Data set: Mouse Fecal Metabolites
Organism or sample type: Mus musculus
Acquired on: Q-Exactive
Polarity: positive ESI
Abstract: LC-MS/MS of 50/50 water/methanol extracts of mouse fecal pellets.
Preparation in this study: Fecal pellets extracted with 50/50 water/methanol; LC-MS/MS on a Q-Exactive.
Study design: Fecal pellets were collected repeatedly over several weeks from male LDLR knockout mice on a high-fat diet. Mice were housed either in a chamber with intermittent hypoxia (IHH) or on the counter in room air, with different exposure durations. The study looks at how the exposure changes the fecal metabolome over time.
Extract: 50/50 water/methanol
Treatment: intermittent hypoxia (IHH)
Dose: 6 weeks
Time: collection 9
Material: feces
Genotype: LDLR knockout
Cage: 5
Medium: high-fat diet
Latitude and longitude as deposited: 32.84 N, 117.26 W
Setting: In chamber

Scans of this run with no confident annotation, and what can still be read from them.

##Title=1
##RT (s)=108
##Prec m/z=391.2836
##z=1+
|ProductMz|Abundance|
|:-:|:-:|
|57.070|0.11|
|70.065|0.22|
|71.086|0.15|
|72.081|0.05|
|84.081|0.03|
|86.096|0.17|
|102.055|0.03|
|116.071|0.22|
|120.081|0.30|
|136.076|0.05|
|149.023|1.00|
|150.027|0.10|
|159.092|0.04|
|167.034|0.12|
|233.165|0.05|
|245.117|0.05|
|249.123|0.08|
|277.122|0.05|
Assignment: Small ions: 120.081 C8H10N+, 116.071 C5H10NO2+, 86.096 C5H12N+, 71.086 C5H11+, 70.065 C4H8N+, 57.070 C4H9+.

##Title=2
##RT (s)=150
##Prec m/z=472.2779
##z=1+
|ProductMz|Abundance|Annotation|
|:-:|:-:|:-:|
|70.065|0.46|C4H8N+|
|72.081|0.36|C4H10N+|
|84.045|0.07|C4H6NO+|
|84.081|0.08|C5H10N+|
|86.096|1.00|C5H12N+|
|110.071|0.10|C5H8N3+|
|116.072|0.06||
|120.081|0.12|C8H10N+|
|129.103|0.06|C6H13N2O+|
|136.076|0.08|C8H10NO+|
|185.165|0.06|C10H21N2O+|
|197.129|0.07|C10H17N2O2+|
|199.181|0.08|C11H23N2O+|
|206.118|0.13|C12H16NO2+|
|215.139|0.07|C10H19N2O3+|
|236.128|0.16|C13H18NO3+|
|243.133|0.10|C11H19N2O4+|
|472.281|0.15|C26H38N3O5+ precursor|
Assignment: Best ion formula, uncertain: C26H38N3O5+. This scan alone may not settle the call.
Chance of each structure for C26H37N3O5 [M+H]+: COc1cc(CCC(=O)NCCCN(CCCCN)C(=O)CCc2ccc(O)cc2)ccc1O (in silico), p=0.08; COc1cc(CCC(=O)N(CCCCN)CCCNC(=O)CCc2ccc(O)cc2)ccc1O (in silico), p=0.03; not listed, p=0.89

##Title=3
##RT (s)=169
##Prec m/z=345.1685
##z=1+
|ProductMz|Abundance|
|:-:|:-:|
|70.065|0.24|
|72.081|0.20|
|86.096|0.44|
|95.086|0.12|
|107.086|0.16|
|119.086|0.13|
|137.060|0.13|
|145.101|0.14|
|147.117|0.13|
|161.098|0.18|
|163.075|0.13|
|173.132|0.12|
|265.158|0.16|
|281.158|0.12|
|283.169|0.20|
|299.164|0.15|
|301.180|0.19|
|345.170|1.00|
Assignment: Precursor loses CO2 to 301.180, CH2O2 to 299.164. Small ions: 173.132 C13H17+, 147.117 C11H15+, 145.101 C11H13+, 119.086 C9H11+, 107.086 C8H11+, 95.086 C7H11+, 86.096 C5H12N+, 72.081 C4H10N+, 70.065 C4H8N+.
